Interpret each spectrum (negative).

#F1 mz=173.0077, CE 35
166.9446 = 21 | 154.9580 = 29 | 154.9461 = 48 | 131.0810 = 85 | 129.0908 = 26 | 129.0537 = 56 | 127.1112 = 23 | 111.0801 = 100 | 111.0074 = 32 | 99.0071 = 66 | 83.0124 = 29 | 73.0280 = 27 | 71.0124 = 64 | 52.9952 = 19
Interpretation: C6H5O6-; most likely C6H6O6 as [M-H]-. No structure assigned. Much of the strong signal is not assigned to this ion. The spectrum may be mixed. tR 402 s.

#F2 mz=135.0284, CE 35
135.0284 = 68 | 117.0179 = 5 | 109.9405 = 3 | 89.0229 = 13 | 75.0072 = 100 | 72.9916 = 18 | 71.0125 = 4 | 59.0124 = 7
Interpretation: Mass differences fit CH2O2 to 89.0229, C2H4O2 to 75.0072. tR 405 s.

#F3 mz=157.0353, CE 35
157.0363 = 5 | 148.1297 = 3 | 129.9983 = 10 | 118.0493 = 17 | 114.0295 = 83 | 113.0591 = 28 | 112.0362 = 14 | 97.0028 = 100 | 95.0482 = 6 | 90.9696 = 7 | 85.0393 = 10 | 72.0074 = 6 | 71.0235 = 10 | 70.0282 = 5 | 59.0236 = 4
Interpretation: Tentative composition C4H5N4O3-. This spectrum alone may not be enough to confirm it. tR 408 s.

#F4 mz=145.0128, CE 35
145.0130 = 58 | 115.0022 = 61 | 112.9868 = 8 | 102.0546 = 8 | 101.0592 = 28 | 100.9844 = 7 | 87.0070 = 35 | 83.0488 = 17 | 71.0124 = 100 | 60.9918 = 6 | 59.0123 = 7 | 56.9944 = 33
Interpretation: Mass differences fit CH2O to 115.0022, C2H2O3 to 71.0124. tR 409 s.

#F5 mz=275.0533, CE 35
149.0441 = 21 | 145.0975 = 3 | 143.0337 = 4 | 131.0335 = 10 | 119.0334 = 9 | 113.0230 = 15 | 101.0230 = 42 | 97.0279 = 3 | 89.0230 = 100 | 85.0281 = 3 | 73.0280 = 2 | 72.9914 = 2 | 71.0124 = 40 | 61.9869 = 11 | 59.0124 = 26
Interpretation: Tentative composition C8H16ClO8-. tR 415 s.

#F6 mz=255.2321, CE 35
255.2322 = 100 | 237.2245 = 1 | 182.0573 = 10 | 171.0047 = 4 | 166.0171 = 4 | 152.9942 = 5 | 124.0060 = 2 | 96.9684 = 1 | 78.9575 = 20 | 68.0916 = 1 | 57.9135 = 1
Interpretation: Composition C16H31O2-; not identified further. A better scan would help confirm this. tR 424 s.

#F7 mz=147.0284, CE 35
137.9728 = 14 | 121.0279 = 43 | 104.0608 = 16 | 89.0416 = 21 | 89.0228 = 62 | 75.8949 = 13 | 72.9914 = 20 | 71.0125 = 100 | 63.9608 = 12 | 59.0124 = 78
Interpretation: Tentative composition C5H7O5-. Much of the strong signal is not assigned to this ion. tR 427 s.

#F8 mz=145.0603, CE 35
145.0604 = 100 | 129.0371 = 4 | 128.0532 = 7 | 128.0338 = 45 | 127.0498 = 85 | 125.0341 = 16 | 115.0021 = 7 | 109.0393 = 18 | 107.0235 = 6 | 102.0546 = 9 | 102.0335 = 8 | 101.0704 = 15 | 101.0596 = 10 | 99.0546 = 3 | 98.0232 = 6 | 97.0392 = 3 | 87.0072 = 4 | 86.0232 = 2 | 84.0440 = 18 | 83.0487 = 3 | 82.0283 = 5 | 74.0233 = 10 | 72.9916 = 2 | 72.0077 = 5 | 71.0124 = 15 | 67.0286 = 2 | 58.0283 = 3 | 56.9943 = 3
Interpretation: Mass differences fit NH3 to 128.0338, H2O to 127.0498, 2 H2O to 109.0393, CO2 to 101.0704. tR 430 s.

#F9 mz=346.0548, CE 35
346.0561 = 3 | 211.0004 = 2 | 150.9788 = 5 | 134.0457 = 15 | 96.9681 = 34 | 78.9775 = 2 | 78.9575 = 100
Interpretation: Tentative composition C10H13N5O7P-. A better scan would help confirm this. Much of the strong signal is not assigned to this ion. tR 431 s.

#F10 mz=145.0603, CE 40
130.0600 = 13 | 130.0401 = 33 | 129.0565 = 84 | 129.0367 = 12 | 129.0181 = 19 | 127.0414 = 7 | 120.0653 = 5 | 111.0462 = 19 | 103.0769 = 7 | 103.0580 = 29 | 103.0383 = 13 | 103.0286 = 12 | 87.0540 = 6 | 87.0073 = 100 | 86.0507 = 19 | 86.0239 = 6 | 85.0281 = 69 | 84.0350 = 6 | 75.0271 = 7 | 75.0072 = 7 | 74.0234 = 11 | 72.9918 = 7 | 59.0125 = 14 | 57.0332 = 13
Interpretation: No annotation. tR 431 s.

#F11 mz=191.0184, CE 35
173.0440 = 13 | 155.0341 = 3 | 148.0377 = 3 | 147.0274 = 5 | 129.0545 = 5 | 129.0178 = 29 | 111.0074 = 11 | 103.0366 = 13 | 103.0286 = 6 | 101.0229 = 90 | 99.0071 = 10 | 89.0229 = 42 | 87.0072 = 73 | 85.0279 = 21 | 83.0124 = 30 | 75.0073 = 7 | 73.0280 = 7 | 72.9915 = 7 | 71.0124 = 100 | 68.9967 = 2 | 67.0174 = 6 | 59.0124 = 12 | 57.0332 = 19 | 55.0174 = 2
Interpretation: Composition C6H7O7-; not identified further. Much of the strong signal is not assigned to this ion. tR 437 s.

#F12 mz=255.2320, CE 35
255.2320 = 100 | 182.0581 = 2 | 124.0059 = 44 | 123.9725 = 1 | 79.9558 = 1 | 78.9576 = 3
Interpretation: C16H31O2-; most likely C16H32O2 as [M-H]-. No structure assigned. tR 450 s.

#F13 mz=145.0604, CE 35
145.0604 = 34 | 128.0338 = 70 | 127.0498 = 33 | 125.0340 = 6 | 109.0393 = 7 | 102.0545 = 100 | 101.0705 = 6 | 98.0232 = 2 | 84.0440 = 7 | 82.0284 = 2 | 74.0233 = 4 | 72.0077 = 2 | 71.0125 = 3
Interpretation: [M-H]- of C5H10N2O3: Glutamine, NC(=O)CCC(N)C(=O)O. tR 456 s.

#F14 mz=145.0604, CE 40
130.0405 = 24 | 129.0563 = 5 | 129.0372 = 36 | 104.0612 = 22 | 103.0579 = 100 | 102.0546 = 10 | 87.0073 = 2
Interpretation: Unassigned. tR 456 s.

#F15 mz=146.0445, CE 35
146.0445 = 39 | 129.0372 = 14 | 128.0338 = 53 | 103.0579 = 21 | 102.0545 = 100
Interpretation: Mass differences fit H2O to 128.0338, CO2 to 102.0545. tR 459 s.

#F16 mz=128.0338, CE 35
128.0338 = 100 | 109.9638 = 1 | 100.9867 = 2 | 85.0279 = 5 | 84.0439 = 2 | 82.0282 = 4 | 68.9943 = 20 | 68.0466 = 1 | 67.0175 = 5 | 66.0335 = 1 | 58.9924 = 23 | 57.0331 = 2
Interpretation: Mass differences fit HNCO to 85.0279, CH2O2 to 82.0282. tR 462 s.

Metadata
Species: Mus musculus
MS platform: Thermo Q Exactive Orbitrap
Material: fetal heart
Time: embryonic day 12
Treatment: 13C-glucose infusion of dam for 3 hours
Genotype: Akita diabetic dam
Health: diabetic pregnancy (hyperglycemic)
Project: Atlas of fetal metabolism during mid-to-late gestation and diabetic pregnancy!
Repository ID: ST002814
